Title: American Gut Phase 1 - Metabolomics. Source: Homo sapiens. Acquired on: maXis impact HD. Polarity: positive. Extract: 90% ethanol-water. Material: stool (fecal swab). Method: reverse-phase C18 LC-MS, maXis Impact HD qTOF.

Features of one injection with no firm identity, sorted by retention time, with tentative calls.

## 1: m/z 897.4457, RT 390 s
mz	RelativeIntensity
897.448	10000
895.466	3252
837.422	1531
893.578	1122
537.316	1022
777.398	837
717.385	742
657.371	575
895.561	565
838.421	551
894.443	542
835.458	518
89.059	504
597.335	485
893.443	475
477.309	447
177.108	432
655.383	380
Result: Losses from the precursor: C2H4O2 to 837.422. Small ions: 89.059 C4H9O2+.

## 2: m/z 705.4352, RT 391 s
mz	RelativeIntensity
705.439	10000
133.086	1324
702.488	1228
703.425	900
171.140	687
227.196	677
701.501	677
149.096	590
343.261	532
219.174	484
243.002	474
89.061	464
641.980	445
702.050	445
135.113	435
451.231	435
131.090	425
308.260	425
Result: Small ions: 149.096 C10H13O+.

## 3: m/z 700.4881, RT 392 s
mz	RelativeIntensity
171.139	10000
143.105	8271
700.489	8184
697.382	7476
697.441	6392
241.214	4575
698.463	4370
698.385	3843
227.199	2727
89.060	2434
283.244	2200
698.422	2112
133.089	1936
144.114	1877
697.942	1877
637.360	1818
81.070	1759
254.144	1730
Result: Small ions: 89.060 C4H9O2+, 81.070 C6H9+.

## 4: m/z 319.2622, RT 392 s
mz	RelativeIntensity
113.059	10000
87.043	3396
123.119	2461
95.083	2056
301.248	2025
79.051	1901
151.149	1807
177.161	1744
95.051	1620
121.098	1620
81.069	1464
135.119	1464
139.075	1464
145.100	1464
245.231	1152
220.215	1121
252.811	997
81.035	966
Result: Small ions: 145.100 C11H13+, 87.043 C4H7O2+, 81.069 C6H9+. Formula candidates: C21H35O2+, score 0.28.

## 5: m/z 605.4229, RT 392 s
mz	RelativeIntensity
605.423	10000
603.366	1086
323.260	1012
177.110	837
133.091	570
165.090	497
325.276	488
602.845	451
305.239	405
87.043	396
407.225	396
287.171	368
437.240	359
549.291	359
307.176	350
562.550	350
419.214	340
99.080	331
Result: Ion formula probably C30H62NaO10+. A better scan would help confirm this.

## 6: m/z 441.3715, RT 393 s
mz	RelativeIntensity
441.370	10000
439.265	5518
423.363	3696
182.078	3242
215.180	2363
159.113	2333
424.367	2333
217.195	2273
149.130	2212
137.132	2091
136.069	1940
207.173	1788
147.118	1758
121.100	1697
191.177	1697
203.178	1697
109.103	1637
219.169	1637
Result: Ion formula probably C30H49O2+. Some main peaks are unassigned, so the spectrum may be mixed.

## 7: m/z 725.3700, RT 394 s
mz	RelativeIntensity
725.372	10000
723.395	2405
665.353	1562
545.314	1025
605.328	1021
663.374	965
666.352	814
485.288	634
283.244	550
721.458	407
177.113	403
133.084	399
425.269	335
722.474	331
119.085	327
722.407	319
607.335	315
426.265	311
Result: Ion formula probably C35H58NaO14+. A better scan would help confirm this.

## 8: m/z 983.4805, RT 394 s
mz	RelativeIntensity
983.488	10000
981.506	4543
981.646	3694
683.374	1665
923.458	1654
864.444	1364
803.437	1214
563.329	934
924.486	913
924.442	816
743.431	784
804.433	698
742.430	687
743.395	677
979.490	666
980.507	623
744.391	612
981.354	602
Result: Losses from the precursor: C2H4O2 to 923.458.

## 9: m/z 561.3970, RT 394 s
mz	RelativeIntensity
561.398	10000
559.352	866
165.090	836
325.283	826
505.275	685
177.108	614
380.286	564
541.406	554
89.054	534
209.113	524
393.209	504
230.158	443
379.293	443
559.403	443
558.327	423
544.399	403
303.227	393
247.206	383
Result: Ion formula probably C28H58NaO9+. A better scan would help confirm this.

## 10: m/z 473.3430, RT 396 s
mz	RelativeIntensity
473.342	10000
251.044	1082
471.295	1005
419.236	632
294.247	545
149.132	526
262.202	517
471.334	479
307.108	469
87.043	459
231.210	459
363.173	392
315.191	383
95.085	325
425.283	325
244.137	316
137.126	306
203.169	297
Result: Ion formula probably C24H50NaO7+. This ion alone may not settle the call.

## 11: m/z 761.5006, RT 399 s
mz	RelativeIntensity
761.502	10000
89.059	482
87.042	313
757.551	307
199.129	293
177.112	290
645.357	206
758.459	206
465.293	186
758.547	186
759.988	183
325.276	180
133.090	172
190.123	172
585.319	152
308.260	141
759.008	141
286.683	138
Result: Ion formula probably C40H73O13+. A better scan would help confirm this.

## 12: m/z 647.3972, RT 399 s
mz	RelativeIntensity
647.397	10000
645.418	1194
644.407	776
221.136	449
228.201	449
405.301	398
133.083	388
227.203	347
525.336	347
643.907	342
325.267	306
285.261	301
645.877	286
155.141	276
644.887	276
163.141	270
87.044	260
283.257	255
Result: Small ions: 87.044 C4H7O2+.

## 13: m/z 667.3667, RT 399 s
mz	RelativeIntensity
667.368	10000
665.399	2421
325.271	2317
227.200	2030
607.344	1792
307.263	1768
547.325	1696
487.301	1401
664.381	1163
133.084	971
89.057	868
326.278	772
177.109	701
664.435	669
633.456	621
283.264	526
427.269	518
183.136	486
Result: Losses from the precursor: C2H4O2 to 607.344, C6H12O6 to 487.301.

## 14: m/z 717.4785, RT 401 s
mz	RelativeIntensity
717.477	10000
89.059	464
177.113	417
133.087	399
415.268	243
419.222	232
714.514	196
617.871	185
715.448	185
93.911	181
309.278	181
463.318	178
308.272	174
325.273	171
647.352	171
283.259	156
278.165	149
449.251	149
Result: Ion formula probably C38H69O12+. A better scan would help confirm this.

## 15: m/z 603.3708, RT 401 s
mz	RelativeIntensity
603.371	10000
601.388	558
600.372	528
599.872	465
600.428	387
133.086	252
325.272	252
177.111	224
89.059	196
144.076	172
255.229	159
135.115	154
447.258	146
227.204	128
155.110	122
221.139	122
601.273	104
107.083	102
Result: Ion formula probably C29H56NaO11+. This ion alone may not settle the call.

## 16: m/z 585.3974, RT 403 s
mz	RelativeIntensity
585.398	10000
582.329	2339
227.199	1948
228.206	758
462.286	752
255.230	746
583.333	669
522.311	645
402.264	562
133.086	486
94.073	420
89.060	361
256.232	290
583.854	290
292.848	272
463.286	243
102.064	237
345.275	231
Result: Ion formula probably C32H57O9+. A better scan would help confirm this.

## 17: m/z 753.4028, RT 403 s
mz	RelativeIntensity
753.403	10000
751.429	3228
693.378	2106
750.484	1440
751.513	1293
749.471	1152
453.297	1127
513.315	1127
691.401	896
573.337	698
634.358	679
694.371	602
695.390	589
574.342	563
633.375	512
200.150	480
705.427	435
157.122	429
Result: Losses from the precursor: C2H4O2 to 693.378, C6H12O6 to 573.337. Small ions: 157.122 C9H17O2+.

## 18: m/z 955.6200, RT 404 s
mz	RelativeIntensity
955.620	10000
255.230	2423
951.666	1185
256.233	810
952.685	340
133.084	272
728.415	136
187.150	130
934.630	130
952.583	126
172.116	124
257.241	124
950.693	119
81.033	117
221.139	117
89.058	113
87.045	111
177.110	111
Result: Composition C46H92NaO18+; not identified further. This ion alone may not settle the call.

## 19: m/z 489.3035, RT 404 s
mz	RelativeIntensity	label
255.231	10000	C16H31O2+
489.303	9922	C25H45O9+ precursor
487.359	2681
256.234	1440
177.110	1355
227.199	1138	C14H27O2+
133.086	779
89.059	776	C4H9O2+
109.101	677	C8H13+
486.270	435
149.133	388
87.043	362
293.244	349
212.204	337
433.295	290
478.309	260
486.829	260
256.191	230
Result: Ion formula probably C25H45O9+. The call may need more than this one scan.

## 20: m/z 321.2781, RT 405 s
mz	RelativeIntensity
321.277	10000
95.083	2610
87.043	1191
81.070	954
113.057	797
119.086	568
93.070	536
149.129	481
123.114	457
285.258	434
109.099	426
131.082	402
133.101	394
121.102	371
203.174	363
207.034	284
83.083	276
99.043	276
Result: Likely formula C21H36O2 ([M+H]+, ion C21H37O2+).

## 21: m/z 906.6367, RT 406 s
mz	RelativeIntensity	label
255.231	10000	C16H31O2+
906.636	3760	C44H92NO17+ precursor
256.235	1469
133.085	834
89.060	464	C4H9O2+
177.110	377
257.239	325
889.610	236
Result: [M+NH4]+ of C44H88O17; probably CCCCCCCCCCCCCC(=O)OCCOCCOCCOCCOCCOCCOCCOCCOCCOCCOCCOCCOCCOCCOCCO or a near isomer.
Structure candidates for C44H88O17 [M+NH4]+, most likely first: 0.78 CCCCCCCCCCCCCC(=O)OCCOCCOCCOCCOCCOCCOCCOCCOCCOCCOCCOCCOCCOCCOCCO; 0.22 other

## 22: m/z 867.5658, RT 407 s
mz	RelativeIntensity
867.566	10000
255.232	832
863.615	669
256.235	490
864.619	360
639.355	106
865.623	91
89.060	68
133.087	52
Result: Ion formula probably C42H84NaO16+. This ion alone may not settle the call.

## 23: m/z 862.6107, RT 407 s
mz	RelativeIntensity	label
255.231	10000	C16H31O2+
862.610	4478	C42H88NO16+ precursor
256.234	1821
133.086	837
89.059	600	C4H9O2+
177.112	270
257.239	240
845.587	208
Result: [M+NH4]+ of C42H84O16; probably CCCCCCCCCCCCCC(=O)OCCOCCOCCOCCOCCOCCOCCOCCOCCOCCOCCOCCOCCOCCO or a near isomer.
Structure candidates for C42H84O16 [M+NH4]+, most likely first: 0.78 CCCCCCCCCCCCCC(=O)OCCOCCOCCOCCOCCOCCOCCOCCOCCOCCOCCOCCOCCOCCO; 0.22 other

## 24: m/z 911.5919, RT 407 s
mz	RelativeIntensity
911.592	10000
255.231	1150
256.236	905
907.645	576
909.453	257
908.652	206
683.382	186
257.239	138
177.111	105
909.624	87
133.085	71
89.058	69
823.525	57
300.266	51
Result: [M+Na]+ of C44H88O17; probably CCCCCCCCCCCCCC(=O)OCCOCCOCCOCCOCCOCCOCCOCCOCCOCCOCCOCCOCCOCCOCCO or a near isomer.

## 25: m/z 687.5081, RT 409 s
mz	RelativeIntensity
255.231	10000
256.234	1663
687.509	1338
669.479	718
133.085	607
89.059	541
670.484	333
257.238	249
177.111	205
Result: Ion formula probably C35H73O12+. What was isolated is the M+2 isotope of that ion.
